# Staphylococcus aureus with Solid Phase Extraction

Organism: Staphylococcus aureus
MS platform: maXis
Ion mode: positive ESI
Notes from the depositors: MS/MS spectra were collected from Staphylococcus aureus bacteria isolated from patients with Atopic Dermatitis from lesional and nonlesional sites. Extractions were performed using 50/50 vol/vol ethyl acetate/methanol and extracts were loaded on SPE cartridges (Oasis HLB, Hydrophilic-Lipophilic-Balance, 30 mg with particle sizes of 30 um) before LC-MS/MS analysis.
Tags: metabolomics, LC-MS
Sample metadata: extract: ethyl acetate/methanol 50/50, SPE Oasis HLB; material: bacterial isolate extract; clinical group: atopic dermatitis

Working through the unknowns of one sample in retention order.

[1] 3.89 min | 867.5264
TOP, > 70 % at m/z 473.2738, 867.5311 [C45H71N8O9+ precursor].
HIGH, 30–70 % at m/z 217.1322 [C13H17N2O+], 245.1142, 296.1960 [C15H26N3O3+], 332.1430.
MID, 10–30 % at m/z 97.0256, 176.0652 [C5H10N3O4+], 183.1352, 197.1264, 217.0812, 246.1142, 254.1109, 269.2108 [C16H29O3+], 279.1658, 292.1312, 297.1932, 307.1604, 360.1390, 367.2743, 368.2712, 376.2191, 382.2423, 396.2611, 411.2349, 419.2361, 473.2253, 474.2243, 474.2735, 507.2420, 517.1874 [C24H29N4O9+], 519.2693, 589.3562, 610.3411, 653.3474, 828.4420.
Assignment: Ion C45H71N8O9+, likely [M+H]+ of C45H70N8O9; structure open. A better scan would help confirm this.

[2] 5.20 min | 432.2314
TOP, > 70 % at m/z 119.0854 [C9H11+].
HIGH, 30–70 % at m/z 135.0791, 281.1370, 415.2020.
MID, 10–30 % at m/z 133.0661 [C9H9O+], 279.1170 [C13H20NaO5+].
LOW, ≤ 10 % at m/z 91.0514, 117.0601, 120.0888, 127.1404, 129.0488, 136.0840, 147.0740, 157.0732, 221.0339, 269.0710, 271.9064, 273.0262, 279.0957, 282.1442 [C16H21NNaO2+], 295.1187 [C15H19O6+], 297.1275 [C13H22NaO6+], 315.1583, 337.0820, 362.9440, 375.2142.
Assignment: Best ion formula, uncertain: C22H35NNaO6+. This ion alone may not settle the call.

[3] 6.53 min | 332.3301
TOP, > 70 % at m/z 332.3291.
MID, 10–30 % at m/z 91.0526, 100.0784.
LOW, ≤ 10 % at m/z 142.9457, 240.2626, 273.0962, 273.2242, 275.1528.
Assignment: [M]+ of C23H42N; a weak lead is Benzyl-dimethyl-tetradecylammonium, CCCCCCCCCCCCCC[N+](C)(C)Cc1ccccc1 or something close to it.

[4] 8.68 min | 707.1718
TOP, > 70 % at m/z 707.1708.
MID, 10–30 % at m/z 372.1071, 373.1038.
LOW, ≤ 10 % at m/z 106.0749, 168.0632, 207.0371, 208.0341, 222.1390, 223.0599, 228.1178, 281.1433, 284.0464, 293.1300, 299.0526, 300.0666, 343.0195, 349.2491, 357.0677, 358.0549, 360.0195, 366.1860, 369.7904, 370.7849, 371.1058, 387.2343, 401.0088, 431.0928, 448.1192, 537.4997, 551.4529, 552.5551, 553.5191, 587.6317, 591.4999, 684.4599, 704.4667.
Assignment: Candidate ion formulas, none certain: C32H35O18+ 0.13. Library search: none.

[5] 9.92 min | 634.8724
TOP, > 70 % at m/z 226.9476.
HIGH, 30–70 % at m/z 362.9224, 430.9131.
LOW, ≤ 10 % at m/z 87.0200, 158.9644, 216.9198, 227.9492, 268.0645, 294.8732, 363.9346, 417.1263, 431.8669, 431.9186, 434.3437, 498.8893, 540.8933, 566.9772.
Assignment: Reads as inorganic or metal-containing ion.
